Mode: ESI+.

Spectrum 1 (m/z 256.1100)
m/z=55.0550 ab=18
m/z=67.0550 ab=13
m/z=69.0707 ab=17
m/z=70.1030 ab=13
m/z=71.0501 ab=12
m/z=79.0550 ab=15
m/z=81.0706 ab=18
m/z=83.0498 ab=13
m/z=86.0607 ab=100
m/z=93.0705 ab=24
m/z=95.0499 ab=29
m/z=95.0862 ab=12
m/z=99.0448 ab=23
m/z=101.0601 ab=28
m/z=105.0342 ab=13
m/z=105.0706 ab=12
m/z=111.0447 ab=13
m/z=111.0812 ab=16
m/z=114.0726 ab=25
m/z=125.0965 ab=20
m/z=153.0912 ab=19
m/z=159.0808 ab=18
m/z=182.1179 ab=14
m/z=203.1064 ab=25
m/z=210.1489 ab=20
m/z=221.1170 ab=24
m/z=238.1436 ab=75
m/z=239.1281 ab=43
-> By mass alone: 111.0812 C7H11O+, 111.0447 C6H7O2+, 105.0706 C8H9+, 99.0448 C5H7O2+, 95.0862 C7H11+, 95.0499 C6H7O+, 93.0705 C7H9+, 86.0607 C4H8NO+, 83.0498 C5H7O+, 81.0706 C6H9+, 79.0550 C6H7+, 71.0501 C4H7O+, 69.0707 C5H9+, 67.0550 C5H7+, 55.0550 C4H7+. Elutes at 3.6 min.

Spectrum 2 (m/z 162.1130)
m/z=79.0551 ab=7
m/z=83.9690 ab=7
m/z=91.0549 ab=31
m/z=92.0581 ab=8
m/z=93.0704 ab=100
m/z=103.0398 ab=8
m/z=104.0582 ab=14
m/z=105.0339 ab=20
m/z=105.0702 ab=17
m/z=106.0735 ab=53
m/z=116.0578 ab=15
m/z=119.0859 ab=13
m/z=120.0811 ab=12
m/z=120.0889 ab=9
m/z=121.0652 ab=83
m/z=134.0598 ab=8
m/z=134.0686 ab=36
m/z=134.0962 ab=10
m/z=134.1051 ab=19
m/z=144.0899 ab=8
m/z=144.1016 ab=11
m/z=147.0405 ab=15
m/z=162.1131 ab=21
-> Composition C7H16NO3+; not identified further. Elutes at 5.2 min.

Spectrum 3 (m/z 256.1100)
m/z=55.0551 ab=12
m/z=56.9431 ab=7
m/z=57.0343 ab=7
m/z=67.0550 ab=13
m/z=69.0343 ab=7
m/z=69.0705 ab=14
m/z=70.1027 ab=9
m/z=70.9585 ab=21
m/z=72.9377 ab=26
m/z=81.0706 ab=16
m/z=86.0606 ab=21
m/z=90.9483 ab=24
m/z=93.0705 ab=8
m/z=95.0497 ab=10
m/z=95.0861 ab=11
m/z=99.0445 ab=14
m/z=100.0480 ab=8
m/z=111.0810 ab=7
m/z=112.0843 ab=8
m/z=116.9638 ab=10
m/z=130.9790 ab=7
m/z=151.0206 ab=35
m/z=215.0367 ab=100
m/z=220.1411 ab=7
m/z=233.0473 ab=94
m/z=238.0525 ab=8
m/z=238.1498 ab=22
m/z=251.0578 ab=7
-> Reads as iron adduct ion (FeC10H25O2Na+). (p = 0.64). Elutes at 2.9 min.

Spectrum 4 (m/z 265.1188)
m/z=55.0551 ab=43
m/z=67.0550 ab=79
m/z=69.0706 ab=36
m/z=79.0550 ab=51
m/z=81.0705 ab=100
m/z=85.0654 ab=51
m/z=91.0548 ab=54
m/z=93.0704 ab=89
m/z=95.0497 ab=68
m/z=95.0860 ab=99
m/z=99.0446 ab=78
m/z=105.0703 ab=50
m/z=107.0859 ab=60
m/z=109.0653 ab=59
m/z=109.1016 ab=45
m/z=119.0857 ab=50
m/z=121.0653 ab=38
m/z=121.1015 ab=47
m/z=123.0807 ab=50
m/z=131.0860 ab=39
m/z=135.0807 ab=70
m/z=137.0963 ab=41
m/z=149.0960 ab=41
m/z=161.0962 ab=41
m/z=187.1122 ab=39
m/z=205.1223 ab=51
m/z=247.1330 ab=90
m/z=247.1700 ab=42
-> Tentative composition C13H17N2O4+. This scan alone may not settle the call. (p = 0.83). Elutes at 5.4 min.
Annotated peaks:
55.0551: C4H7+
67.0550: C5H7+ loss of C8H10N2O4
69.0706: C5H9+ loss of C8H8N2O4
79.0550: C6H7+ loss of C7H10N2O4
81.0705: C6H9+ loss of C7H8N2O4
85.0654: C5H9O+ loss of C8H8N2O3
91.0548: C7H7+ loss of C6H10N2O4
93.0704: C7H9+ loss of C6H8N2O4
95.0497: C6H7O+ loss of C7H10N2O3
95.0860: C7H11+ loss of C6H6N2O4
99.0446: C5H7O2+ loss of C8H10N2O2
105.0703: C8H9+ loss of C5H8N2O4
107.0859: C8H11+ loss of C5H6N2O4
109.0653: C7H9O+ loss of C6H8N2O3
109.1016: C8H13+ loss of C5H4N2O4
119.0857: C9H11+ loss of C4H6N2O4
121.0653: C8H9O+ loss of C5H8N2O3
121.1015: C9H13+ loss of C4H4N2O4
123.0807: C8H11O+ loss of C5H6N2O3
131.0860: C10H11+ loss of C3H6N2O4
135.0807: C9H11O+ loss of C4H6N2O3
137.0963: C9H13O+ loss of C4H4N2O3
149.0960: C10H13O+ loss of C3H4N2O3
161.0962: C11H13O+ loss of C2H4N2O3
Structure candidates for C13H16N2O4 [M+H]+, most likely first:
17% Phenylacetylglutamine, NC(=O)CCC(NC(=O)Cc1ccccc1)C(=O)O
83% something else

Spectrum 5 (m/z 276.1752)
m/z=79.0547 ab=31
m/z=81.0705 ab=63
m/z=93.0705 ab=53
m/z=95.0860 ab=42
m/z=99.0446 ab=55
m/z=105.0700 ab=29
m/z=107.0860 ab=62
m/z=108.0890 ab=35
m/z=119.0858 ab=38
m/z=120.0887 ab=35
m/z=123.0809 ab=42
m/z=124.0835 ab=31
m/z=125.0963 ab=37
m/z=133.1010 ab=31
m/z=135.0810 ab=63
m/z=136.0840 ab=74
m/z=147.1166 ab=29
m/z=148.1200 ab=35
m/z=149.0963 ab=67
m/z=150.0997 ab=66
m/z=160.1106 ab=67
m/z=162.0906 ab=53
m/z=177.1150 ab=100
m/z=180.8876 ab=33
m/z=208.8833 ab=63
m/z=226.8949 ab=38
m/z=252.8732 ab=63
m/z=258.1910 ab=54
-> Tentative composition C20H22N+. The call may need more than this one scan. Elutes at 3.8 min.

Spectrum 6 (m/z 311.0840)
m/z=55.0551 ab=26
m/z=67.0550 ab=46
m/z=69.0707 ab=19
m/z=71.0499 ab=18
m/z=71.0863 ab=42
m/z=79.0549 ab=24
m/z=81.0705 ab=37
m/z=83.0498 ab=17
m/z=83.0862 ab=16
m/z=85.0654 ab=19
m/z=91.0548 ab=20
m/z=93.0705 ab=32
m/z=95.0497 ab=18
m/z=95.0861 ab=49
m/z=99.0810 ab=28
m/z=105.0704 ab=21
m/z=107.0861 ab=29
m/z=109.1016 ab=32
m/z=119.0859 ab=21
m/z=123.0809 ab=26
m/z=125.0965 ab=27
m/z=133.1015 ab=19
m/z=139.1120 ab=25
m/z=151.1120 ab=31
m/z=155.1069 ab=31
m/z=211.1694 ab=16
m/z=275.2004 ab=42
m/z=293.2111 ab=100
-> Tentative composition C12H15N4O4S+. This scan alone may not settle the call. (p = 0.62). Elutes at 4.9 min.
Annotated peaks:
55.0551: C4H7+
67.0550: C5H7+
69.0707: C5H9+
71.0499: C4H7O+
71.0863: C5H11+
79.0549: C6H7+
81.0705: C6H9+
83.0498: C5H7O+
83.0862: C6H11+
85.0654: C5H9O+
91.0548: C7H7+
93.0705: C7H9+
95.0497: C6H7O+
95.0861: C7H11+
99.0810: C6H11O+
105.0704: C8H9+
107.0861: C8H11+
109.1016: C8H13+
119.0859: C9H11+ loss of C3H4N4O4S
123.0809: C8H11O+ loss of C4H4N4O3S
125.0965: C8H13O+ loss of C4H2N4O3S
133.1015: C10H13+ loss of C2H2N4O4S
139.1120: C9H15O+ loss of C3N4O3S
151.1120: C10H15O+ loss of C2N4O3S
155.1069: C9H15O2+ loss of C3N4O2S
Structure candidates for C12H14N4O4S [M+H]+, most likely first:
24% Sulfadimethoxine, COc1cc(NS(=O)(=O)c2ccc(N)cc2)nc(OC)n1
5% Sulfadoxine, COc1ncnc(NS(=O)(=O)c2ccc(N)cc2)c1OC
71% something else

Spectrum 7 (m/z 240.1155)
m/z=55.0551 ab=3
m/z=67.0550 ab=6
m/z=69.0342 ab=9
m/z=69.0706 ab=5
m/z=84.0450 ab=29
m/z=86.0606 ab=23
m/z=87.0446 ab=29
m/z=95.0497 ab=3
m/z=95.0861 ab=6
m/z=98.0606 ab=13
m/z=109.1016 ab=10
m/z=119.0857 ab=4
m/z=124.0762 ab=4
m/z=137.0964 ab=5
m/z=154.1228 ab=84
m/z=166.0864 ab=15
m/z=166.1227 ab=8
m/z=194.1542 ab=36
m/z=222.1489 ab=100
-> By mass alone: 109.1016 C8H13+, 95.0861 C7H11+, 86.0606 C4H8NO+, 84.0450 C4H6NO+, 69.0342 C4H5O+, 67.0550 C5H7+. Elutes at 3.8 min.

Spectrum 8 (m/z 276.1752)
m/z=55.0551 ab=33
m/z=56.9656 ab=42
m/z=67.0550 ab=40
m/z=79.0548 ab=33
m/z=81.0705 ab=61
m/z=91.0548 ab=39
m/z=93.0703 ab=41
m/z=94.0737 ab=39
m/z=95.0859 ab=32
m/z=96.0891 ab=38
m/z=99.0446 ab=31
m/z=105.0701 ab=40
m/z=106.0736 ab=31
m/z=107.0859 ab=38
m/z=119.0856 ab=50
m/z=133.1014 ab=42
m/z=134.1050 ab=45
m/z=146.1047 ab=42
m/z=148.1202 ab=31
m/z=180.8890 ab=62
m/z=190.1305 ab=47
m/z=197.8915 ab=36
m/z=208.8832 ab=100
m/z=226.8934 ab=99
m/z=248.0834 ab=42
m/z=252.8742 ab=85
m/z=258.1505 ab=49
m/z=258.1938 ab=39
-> Composition C20H22N+; not identified further. This scan alone may not settle the call. Elutes at 4.7 min.

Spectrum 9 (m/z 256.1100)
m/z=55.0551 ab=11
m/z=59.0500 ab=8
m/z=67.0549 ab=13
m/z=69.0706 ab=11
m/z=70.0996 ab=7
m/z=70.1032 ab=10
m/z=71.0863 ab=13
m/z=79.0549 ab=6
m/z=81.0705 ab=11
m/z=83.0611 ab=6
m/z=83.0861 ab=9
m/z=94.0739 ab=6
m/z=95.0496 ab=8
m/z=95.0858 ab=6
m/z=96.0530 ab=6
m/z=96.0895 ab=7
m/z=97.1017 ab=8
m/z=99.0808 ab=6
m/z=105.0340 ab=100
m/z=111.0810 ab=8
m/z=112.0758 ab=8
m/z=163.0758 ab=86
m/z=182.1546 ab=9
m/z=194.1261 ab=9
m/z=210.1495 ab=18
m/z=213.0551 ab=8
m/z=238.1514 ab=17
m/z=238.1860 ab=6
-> Tentative formulas, best first: C13H19ClNO2+ (score 0.30, explains 73%). By mass alone: 97.1017 C7H13+, 95.0858 C7H11+, 83.0861 C6H11+, 83.0611 C4H7N2+, 81.0705 C6H9+, 79.0549 C6H7+, 71.0863 C5H11+, 69.0706 C5H9+, 67.0549 C5H7+, 59.0500 C3H7O+, 55.0551 C4H7+. Elutes at 4.4 min.

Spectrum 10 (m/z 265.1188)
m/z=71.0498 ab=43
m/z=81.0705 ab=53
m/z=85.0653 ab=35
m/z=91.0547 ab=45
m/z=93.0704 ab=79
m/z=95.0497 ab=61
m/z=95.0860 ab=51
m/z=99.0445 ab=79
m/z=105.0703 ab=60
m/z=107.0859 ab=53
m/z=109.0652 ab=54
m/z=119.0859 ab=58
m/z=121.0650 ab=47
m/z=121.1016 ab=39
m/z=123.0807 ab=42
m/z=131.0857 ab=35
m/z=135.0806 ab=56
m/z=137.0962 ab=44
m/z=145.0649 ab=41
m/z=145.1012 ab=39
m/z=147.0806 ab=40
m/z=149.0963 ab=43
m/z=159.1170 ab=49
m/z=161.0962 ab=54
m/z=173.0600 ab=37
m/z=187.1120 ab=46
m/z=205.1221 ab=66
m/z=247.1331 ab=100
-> Composition C13H17N2O4+; not identified further. This scan alone may not settle the call. (p = 0.98). Elutes at 3.8 min.
Annotated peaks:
71.0498: C4H7O+ loss of C9H10N2O3
81.0705: C6H9+ loss of C7H8N2O4
85.0653: C5H9O+ loss of C8H8N2O3
91.0547: C7H7+ loss of C6H10N2O4
93.0704: C7H9+ loss of C6H8N2O4
95.0497: C6H7O+ loss of C7H10N2O3
95.0860: C7H11+ loss of C6H6N2O4
99.0445: C5H7O2+ loss of C8H10N2O2
105.0703: C8H9+ loss of C5H8N2O4
107.0859: C8H11+ loss of C5H6N2O4
109.0652: C7H9O+ loss of C6H8N2O3
119.0859: C9H11+ loss of C4H6N2O4
121.0650: C8H9O+ loss of C5H8N2O3
121.1016: C9H13+ loss of C4H4N2O4
123.0807: C8H11O+ loss of C5H6N2O3
131.0857: C10H11+ loss of C3H6N2O4
135.0806: C9H11O+ loss of C4H6N2O3
137.0962: C9H13O+ loss of C4H4N2O3
145.0649: C10H9O+ loss of C3H8N2O3
145.1012: C11H13+ loss of C2H4N2O4
147.0806: C10H11O+ loss of C3H6N2O3
149.0963: C10H13O+ loss of C3H4N2O3
159.1170: C12H15+ loss of CH2N2O4
161.0962: C11H13O+ loss of C2H4N2O3
173.0600: C11H9O2+ loss of C2H8N2O2

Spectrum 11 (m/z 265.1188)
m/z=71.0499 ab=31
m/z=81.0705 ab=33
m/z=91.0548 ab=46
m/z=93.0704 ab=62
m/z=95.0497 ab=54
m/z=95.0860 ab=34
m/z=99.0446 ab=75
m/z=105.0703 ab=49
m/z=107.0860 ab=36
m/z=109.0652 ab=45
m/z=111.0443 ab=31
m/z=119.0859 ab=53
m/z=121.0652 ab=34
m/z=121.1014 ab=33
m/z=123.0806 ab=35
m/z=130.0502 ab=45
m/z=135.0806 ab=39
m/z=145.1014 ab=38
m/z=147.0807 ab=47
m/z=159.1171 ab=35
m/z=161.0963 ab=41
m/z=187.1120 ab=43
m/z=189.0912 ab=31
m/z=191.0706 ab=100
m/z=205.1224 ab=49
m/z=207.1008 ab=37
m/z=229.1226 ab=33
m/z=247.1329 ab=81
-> [M+H]+ of C13H16N2O4, probably Phenylacetylglutamine, NC(=O)CCC(NC(=O)Cc1ccccc1)C(=O)O. Class: Carboxylic acids and derivatives. This scan alone may not settle the call. (p = 0.75). Elutes at 3.0 min.
Annotated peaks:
71.0499: C4H7O+ loss of C9H10N2O3
81.0705: C6H9+ loss of C7H8N2O4
91.0548: C7H7+ benzyl/tropylium
93.0704: C7H9+ loss of C6H8N2O4
95.0497: C6H7O+ loss of C7H10N2O3
95.0860: C7H11+ loss of C6H6N2O4
99.0446: C5H7O2+ loss of C8H10N2O2
105.0703: C8H9+ loss of C5H8N2O4
107.0860: C8H11+ loss of C5H6N2O4
109.0652: C7H9O+ loss of C6H8N2O3
111.0443: C6H7O2+ loss of C7H10N2O2
119.0859: C9H11+ loss of C4H6N2O4
121.0652: C8H9O+ loss of C5H8N2O3
121.1014: C9H13+ loss of C4H4N2O4
123.0806: C8H11O+ loss of C5H6N2O3
130.0502: C5H8NO3+ loss of C8H9NO
135.0806: C9H11O+ loss of C4H6N2O3
145.1014: C11H13+ loss of C2H4N2O4
147.0807: C10H11O+ loss of C3H6N2O3
159.1171: C12H15+ loss of CH2N2O4
161.0963: C11H13O+ loss of C2H4N2O3
189.0912: C12H13O2+ loss of CH4N2O2
191.0706: C11H11O3+ loss of C2H6N2O
207.1008: C12H15O3+ loss of CH2N2O
Structure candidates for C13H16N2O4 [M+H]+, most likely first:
75% Phenylacetylglutamine, NC(=O)CCC(NC(=O)Cc1ccccc1)C(=O)O
25% something else

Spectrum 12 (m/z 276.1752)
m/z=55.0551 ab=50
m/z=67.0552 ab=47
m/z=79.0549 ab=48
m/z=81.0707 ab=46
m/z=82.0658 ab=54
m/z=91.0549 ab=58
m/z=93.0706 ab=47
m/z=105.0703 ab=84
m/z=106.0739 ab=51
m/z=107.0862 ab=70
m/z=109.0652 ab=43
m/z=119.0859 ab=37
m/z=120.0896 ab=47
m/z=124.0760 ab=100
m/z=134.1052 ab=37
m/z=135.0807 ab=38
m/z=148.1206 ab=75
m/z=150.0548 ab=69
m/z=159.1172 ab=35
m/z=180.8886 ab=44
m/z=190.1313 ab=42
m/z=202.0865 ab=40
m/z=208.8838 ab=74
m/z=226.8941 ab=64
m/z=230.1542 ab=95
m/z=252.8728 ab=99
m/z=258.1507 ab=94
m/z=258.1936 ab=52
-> Tentative composition C20H22N+. This scan alone may not settle the call. Elutes at 5.0 min.

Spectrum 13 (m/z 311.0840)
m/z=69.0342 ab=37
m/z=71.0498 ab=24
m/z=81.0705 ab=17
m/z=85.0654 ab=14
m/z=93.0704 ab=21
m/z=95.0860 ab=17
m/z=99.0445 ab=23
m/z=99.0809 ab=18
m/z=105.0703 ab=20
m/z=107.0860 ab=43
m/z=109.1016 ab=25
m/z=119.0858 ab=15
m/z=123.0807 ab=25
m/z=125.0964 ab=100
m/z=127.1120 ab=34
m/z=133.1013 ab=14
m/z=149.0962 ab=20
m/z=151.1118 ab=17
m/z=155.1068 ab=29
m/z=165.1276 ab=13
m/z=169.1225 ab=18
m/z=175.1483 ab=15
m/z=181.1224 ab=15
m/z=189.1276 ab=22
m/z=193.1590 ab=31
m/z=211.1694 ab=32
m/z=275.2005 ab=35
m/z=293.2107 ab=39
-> [M+H]+ of C12H14N4O4S; probably Sulfadimethoxine, COc1cc(NS(=O)(=O)c2ccc(N)cc2)nc(OC)n1 or a near isomer. This scan alone may not settle the call. (p = 0.78). Elutes at 4.2 min.
Annotated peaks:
69.0342: C4H5O+
71.0498: C4H7O+
81.0705: C6H9+
85.0654: C5H9O+
93.0704: C7H9+
95.0860: C7H11+
99.0445: C5H7O2+
99.0809: C6H11O+
105.0703: C8H9+
107.0860: C8H11+
109.1016: C8H13+
119.0858: C9H11+ loss of C3H4N4O4S
123.0807: C8H11O+ loss of C4H4N4O3S
125.0964: C8H13O+ loss of C4H2N4O3S
133.1013: C10H13+ loss of C2H2N4O4S
149.0962: C10H13O+ loss of C2H2N4O3S
151.1118: C10H15O+ loss of C2N4O3S
155.1068: C9H15O2+ loss of C3N4O2S
181.1224: C9H15N3O+•
189.1276: C11H15N3+•
Structure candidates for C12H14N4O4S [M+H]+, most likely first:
35% Sulfadimethoxine, COc1cc(NS(=O)(=O)c2ccc(N)cc2)nc(OC)n1
7% Sulfadoxine, COc1ncnc(NS(=O)(=O)c2ccc(N)cc2)c1OC
5% sulphamoprine, COc1cc(OC)nc(NS(=O)(=O)c2ccc(N)cc2)n1
53% something else

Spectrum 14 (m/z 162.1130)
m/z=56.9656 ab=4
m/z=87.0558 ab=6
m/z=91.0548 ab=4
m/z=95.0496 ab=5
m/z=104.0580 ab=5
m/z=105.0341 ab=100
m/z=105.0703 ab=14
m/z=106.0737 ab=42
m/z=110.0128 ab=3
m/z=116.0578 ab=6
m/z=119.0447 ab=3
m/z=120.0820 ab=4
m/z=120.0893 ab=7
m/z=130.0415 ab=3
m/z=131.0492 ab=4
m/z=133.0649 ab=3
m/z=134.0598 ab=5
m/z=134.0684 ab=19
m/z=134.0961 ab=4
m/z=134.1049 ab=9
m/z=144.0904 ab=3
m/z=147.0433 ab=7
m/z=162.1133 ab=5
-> Composition C7H16NO3+; not identified further. This scan alone may not settle the call. Some main peaks are unassigned, so the spectrum may be mixed. Elutes at 4.5 min.

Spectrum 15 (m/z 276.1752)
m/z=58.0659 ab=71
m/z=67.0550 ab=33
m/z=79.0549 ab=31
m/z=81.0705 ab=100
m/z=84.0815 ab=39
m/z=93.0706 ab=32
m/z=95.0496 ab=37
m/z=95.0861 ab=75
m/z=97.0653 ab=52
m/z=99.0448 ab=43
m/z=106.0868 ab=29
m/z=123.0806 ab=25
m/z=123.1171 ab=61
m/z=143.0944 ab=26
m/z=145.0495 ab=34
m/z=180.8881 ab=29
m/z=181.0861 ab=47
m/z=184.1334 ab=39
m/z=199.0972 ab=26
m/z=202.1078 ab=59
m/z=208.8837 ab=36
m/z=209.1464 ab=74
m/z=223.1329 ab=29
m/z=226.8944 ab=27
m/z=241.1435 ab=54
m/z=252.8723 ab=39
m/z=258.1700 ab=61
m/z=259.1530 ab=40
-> By mass alone: 123.1171 C9H15+, 106.0868 C4H12NO2+, 99.0448 C5H7O2+, 95.0861 C7H11+, 93.0706 C7H9+, 84.0815 C5H10N+, 81.0705 C6H9+, 79.0549 C6H7+, 67.0550 C5H7+, 58.0659 C3H8N+. Elutes at 2.9 min.

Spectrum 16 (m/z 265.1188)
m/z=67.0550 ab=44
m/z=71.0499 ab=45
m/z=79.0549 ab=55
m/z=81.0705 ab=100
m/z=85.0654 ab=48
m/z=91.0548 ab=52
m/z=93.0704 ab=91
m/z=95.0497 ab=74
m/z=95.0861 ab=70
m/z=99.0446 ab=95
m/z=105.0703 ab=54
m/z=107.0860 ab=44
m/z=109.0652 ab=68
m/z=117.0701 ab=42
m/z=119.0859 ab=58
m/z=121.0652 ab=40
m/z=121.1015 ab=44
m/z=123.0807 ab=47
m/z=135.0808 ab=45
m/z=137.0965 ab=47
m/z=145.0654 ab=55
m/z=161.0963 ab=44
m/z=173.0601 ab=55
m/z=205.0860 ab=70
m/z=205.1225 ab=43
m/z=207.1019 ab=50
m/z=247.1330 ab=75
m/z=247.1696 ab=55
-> [M+H]+ of C13H16N2O4, probably Phenylacetylglutamine, NC(=O)CCC(NC(=O)Cc1ccccc1)C(=O)O. This scan alone may not settle the call. (p = 0.75). Elutes at 4.8 min.
Annotated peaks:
67.0550: C5H7+ loss of C8H10N2O4
71.0499: C4H7O+ loss of C9H10N2O3
79.0549: C6H7+ loss of C7H10N2O4
81.0705: C6H9+ loss of C7H8N2O4
85.0654: C5H9O+ loss of C8H8N2O3
91.0548: C7H7+ benzyl/tropylium
93.0704: C7H9+ loss of C6H8N2O4
95.0497: C6H7O+ loss of C7H10N2O3
95.0861: C7H11+ loss of C6H6N2O4
99.0446: C5H7O2+ loss of C8H10N2O2
105.0703: C8H9+ loss of C5H8N2O4
107.0860: C8H11+ loss of C5H6N2O4
109.0652: C7H9O+ loss of C6H8N2O3
117.0701: C9H9+ loss of C4H8N2O4
119.0859: C9H11+ loss of C4H6N2O4
121.0652: C8H9O+ loss of C5H8N2O3
121.1015: C9H13+ loss of C4H4N2O4
123.0807: C8H11O+ loss of C5H6N2O3
135.0808: C9H11O+ loss of C4H6N2O3
137.0965: C9H13O+ loss of C4H4N2O3
145.0654: C10H9O+ loss of C3H8N2O3
161.0963: C11H13O+ loss of C2H4N2O3
173.0601: C11H9O2+ loss of C2H8N2O2
205.0860: C12H13O3+ loss of CH4N2O
207.1019: C12H15O3+ loss of CH2N2O
Structure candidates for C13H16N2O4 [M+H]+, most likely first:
75% Phenylacetylglutamine, NC(=O)CCC(NC(=O)Cc1ccccc1)C(=O)O
3% 2-amino-5-oxo-5-[(2-phenylacetyl)amino]pentanoic acid, NC(CCC(=O)NC(=O)Cc1ccccc1)C(=O)O
22% something else

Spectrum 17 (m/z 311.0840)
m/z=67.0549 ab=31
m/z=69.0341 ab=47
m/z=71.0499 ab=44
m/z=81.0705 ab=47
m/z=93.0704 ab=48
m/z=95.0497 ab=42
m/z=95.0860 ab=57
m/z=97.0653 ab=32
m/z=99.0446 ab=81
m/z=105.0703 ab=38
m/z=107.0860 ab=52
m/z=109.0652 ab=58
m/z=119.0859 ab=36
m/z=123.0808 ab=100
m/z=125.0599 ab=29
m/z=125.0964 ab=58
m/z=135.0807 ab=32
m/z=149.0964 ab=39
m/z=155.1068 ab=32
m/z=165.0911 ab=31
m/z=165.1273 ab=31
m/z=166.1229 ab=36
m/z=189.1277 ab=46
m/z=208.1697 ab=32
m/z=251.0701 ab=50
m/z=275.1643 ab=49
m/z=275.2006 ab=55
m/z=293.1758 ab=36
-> Tentative formulas, best first: C18H16O3P+ (score 0.45, explains 77%); C19H16ClO2+ (score 0.13, explains 72%). By mass alone: 119.0859 C9H11+, 107.0860 C8H11+, 105.0703 C8H9+, 95.0860 C7H11+, 93.0704 C7H9+, 81.0705 C6H9+, 71.0499 C4H7O+, 69.0341 C4H5O+, 67.0549 C5H7+. Elutes at 3.1 min.

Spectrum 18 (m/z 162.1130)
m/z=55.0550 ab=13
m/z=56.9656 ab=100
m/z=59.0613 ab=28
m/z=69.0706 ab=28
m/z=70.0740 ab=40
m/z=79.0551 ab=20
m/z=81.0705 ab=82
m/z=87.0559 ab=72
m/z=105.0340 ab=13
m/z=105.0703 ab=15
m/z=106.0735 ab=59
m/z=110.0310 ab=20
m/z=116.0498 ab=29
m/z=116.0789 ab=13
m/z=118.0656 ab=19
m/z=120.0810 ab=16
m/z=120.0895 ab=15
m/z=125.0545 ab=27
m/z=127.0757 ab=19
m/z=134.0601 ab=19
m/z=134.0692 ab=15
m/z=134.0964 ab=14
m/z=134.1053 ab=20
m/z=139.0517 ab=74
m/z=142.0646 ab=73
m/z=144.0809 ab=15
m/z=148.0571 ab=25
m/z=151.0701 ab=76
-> Tentative composition C7H16NO3+. Some main peaks are unassigned, so the spectrum may be mixed. Elutes at 3.2 min.

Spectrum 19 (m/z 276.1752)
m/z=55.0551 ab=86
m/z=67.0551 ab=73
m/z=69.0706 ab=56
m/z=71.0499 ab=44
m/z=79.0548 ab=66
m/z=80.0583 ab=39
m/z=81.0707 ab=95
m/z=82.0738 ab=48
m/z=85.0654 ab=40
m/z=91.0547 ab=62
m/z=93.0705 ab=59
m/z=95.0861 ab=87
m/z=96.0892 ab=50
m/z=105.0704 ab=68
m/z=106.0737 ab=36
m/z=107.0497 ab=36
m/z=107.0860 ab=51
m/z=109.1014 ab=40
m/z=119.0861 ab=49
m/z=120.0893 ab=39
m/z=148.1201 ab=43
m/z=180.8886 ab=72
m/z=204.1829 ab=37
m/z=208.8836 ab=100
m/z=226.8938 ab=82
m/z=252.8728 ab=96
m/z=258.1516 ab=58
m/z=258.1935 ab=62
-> Tentative composition C20H22N+. This scan alone may not settle the call. Elutes at 5.4 min.

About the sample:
Source given for the study: chemicals
Instrument: Q Exactive Plus
Preparation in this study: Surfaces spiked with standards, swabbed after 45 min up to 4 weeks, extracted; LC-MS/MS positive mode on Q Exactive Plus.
Time: 10080 min
Material: phenylacetyl L-glutamine
Setting: Floor surface
Dose: 100 uM
Title: Swabbing Project Massive Documents data
